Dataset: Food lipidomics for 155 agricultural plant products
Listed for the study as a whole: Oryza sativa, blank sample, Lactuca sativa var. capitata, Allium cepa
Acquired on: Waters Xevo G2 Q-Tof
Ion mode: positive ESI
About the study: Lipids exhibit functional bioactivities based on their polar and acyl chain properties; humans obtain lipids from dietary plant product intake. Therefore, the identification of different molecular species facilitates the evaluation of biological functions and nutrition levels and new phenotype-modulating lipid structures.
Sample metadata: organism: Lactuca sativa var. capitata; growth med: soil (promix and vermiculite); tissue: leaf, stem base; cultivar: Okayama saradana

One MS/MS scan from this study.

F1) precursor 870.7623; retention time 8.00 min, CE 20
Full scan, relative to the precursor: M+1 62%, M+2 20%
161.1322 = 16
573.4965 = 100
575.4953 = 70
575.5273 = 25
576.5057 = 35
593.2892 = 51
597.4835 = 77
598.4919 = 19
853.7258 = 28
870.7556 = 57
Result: By mass alone: 161.1322 C12H17+.
